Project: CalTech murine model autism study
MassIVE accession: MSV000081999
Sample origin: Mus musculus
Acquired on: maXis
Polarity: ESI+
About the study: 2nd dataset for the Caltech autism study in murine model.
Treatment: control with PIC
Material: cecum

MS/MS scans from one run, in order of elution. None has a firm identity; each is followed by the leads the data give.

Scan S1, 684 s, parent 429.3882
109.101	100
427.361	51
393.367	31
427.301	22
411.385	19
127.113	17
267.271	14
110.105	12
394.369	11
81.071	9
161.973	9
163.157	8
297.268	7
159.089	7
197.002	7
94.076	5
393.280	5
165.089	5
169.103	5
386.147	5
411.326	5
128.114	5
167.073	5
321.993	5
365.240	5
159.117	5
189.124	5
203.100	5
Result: Neutral losses: 2 H2O to 393.367. Fragments with one fitting formula: 109.101 C8H13+, 81.071 C6H9+. Formula: undetermined. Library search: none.

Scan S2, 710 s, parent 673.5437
357.279	100	C24H37O2+
358.284	16
299.257	12	C18H35O3+
339.266	9	C24H35O+
281.247	7	C18H33O2+
311.272	6	C23H35+
375.285	5
201.165	5	C15H21+
263.238	5	C18H31O+
175.145	5
247.167	5
135.114	4
359.291	4
669.933	4
161.135	4
196.142	4
147.119	3
261.183	3
275.195	3
229.193	3
280.237	3
121.100	3
133.100	3
137.095	3
195.138	3
159.119	3
264.232	3
356.264	3
Result: [M+H]+ of C42H72O6; probably CCCCCCCCC=CCCCCCCCC(=O)OC1CCC2(C)C(C1)CC(O)C1C2CC(O)C2(C)C(C(C)CCC(=O)O)CCC12 or a near isomer. Likely class: Steroids and steroid derivatives.

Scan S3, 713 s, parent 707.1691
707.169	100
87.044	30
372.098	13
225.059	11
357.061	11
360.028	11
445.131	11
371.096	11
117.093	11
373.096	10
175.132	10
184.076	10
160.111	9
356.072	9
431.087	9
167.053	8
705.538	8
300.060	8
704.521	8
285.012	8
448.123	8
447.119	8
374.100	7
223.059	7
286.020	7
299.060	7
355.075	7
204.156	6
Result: Fragments with one fitting formula: 87.044 C4H7O2+. Formula: undetermined. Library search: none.

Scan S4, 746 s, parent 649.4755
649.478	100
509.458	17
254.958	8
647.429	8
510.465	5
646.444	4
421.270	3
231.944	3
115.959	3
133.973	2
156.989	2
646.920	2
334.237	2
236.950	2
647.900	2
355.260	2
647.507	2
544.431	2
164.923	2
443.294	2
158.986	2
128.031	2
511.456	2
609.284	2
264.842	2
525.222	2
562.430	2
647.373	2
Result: Ion formula C35H66N2NaO7+; adduct and structure open. Another ion of the same compound would help confirm this.

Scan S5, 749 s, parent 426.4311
426.433	100	C27H56NO2+ precursor
244.265	59	C15H34NO+
227.202	14	C14H27O2+
272.295	11	C17H38NO+
205.121	9
302.307	7	C18H40NO2+
184.890	7
269.225	7
137.094	6
303.160	6
195.085	6
131.088	6
203.113	5
235.085	5
383.819	5
342.207	5
227.251	5
407.363	5
357.883	5
165.093	4
183.051	4
90.977	4
162.908	4
309.259	4
359.788	4
379.305	4
383.372	4
424.723	4
Result: Ion formula probably C27H56NO2+.

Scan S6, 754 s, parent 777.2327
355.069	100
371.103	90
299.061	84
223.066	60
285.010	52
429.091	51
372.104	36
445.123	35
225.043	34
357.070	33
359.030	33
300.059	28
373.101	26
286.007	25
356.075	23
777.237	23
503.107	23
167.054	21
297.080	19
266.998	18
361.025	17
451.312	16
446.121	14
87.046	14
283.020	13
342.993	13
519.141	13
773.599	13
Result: Likely siloxane background ion.

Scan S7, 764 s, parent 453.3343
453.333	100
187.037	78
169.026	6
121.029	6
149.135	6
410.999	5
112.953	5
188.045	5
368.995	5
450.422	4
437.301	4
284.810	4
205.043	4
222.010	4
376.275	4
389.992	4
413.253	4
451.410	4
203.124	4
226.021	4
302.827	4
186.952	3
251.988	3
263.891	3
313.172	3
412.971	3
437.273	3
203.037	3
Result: Ion formula probably C30H45O3+. This scan alone may not settle the call.

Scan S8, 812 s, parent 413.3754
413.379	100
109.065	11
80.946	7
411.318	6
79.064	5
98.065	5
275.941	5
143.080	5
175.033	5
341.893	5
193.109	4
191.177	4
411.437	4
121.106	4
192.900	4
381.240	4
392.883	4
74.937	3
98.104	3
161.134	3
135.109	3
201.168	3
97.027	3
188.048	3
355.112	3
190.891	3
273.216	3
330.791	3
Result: Ion formula C29H49O+; adduct and structure open. This scan alone may not settle the call.

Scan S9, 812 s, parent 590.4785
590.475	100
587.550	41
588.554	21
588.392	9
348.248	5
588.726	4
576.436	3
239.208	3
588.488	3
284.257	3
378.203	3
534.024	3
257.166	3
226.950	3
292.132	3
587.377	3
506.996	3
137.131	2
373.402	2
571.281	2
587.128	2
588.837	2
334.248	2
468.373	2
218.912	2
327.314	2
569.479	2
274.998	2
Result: Ion formula C34H65NNaO5+; adduct and structure open. Another ion of the same compound would help confirm this.

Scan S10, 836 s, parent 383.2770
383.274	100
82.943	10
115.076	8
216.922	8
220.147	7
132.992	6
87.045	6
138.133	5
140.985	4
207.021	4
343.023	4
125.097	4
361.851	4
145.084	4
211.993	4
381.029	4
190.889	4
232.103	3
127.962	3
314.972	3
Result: Fragments with one fitting formula: 115.076 C6H11O2+, 87.045 C4H7O2+. Formula: undetermined. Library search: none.

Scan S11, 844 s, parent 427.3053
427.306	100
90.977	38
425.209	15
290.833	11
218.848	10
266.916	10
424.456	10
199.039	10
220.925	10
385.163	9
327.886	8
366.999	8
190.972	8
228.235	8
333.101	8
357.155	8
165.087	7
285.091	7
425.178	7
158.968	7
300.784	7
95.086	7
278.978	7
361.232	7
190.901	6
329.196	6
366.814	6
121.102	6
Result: Fragments with one fitting formula: 121.102 C9H13+, 95.086 C7H11+. Formula: undetermined. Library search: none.

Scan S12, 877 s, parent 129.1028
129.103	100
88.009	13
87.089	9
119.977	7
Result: Ion formula probably C6H13N2O+.
